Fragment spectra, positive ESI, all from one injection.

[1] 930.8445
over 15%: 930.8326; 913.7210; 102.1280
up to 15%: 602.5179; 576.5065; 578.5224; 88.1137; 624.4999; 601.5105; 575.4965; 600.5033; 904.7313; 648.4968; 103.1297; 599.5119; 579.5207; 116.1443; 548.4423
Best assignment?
Best ion formula, uncertain: C59H112NO6+. RT = 601 s

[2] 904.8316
over 15%: 102.1287; 887.7122
up to 15%: 577.5167 [C37H69O4+]; 88.1124; 575.5013 [C37H67O4+]; 601.5101
Best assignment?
Best ion formula, uncertain: C57H110NO6+. Confidence 0.86. RT = 608 s

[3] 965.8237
over 15%: 965.8231 [C61H109N2O6+ (precursor)]; 880.7380 [C56H98NO6+ (C5H11N lost)]
up to 15%: 59.0634; 604.5352 [C41H68N2O+•]; 603.5348; 668.5585 [C43H74NO4+]; 880.7916; 948.8206; 618.5464
What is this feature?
Best ion formula, uncertain: C61H109N2O6+. This ion alone may not settle the call. Confidence 0.51. RT = 621 s

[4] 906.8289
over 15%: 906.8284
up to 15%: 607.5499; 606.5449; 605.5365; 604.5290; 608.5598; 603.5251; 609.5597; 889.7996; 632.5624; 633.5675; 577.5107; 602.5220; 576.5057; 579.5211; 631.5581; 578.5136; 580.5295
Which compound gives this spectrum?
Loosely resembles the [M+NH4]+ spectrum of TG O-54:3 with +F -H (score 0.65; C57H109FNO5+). RT = 639 s

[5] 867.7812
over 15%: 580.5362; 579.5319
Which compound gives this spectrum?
The ion is C55H104NaO5+. This ion alone may not settle the call. RT = 656 s

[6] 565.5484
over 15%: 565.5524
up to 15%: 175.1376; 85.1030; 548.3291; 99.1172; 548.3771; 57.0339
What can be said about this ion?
Small ions: 99.1172 C7H15+, 57.0339 C3H5O+. RT = 671 s

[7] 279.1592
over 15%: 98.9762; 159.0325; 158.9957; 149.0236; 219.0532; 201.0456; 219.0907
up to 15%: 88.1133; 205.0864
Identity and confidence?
Probably not a sample metabolite as such: calcium adduct ion, CaC10H27N2O4+. Confidence 0.73. RT = 673 s

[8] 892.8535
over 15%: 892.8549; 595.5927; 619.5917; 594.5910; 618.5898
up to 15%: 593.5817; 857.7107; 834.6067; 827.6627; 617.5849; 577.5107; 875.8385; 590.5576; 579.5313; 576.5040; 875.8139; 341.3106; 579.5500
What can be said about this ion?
Best ion formula, uncertain: C57H112NO5+. The selected precursor is its M+2 isotope peak. RT = 674 s

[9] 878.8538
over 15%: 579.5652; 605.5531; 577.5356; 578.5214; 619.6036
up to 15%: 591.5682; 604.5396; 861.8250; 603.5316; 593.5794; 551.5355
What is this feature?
The ion is C56H112NO5+. A better scan would help confirm this. RT = 676 s

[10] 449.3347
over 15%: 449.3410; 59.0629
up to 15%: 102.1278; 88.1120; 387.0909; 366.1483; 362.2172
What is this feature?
Small ions: 102.1278 C6H16N+, 88.1120 C5H14N+. RT = 699 s

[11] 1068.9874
over 15%: 1068.9897 [C69H130NO6+ (precursor)]; 771.7224 [C51H95O4+]
up to 15%: 599.5015 [C39H67O4+]; 1051.9641 [C69H127O6+ (NH3 lost)]; 773.7392 [C51H97O4+]; 769.7065 [C51H93O4+]; 1033.9546
Best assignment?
Ion C69H130NO6+, likely [M+NH4]+ of C69H126O6; structure open. Likely class: Glycerolipids. Confidence 0.85. RT = 724 s

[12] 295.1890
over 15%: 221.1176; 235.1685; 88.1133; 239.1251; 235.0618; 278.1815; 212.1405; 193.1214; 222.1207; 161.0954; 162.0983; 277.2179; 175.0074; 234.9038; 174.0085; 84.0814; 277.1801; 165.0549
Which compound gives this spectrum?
Neutral losses: H2O to 277.1801, C2H4O2 to 235.1685. Small ions: 84.0814 C5H10N+. RT = 743 s

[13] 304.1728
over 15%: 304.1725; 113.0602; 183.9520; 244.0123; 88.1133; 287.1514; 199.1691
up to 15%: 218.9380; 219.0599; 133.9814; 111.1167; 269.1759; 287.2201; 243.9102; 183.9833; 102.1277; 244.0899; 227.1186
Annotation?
Small ions: 111.1167 C8H15+, 102.1277 C6H16N+. RT = 758 s

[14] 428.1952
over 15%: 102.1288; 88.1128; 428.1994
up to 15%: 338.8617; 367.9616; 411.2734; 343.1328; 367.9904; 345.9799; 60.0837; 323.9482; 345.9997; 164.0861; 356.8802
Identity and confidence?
Small ions: 102.1288 C6H16N+, 88.1128 C5H14N+. RT = 771 s

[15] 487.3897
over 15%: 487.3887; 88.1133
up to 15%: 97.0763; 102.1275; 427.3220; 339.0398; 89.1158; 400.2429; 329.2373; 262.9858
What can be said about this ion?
Small ions: 102.1275 C6H16N+, 97.0763 C5H9N2+. RT = 843 s

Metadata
Source: Rattus norvegicus
Study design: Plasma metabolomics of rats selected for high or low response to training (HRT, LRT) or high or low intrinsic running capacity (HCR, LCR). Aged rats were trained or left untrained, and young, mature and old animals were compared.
Sample metadata: material: plasma; treatment: untrained control; strain: low capacity runner (LCR); time: 126 week of age; method: RP LC-QTOF; sex: Male
Project: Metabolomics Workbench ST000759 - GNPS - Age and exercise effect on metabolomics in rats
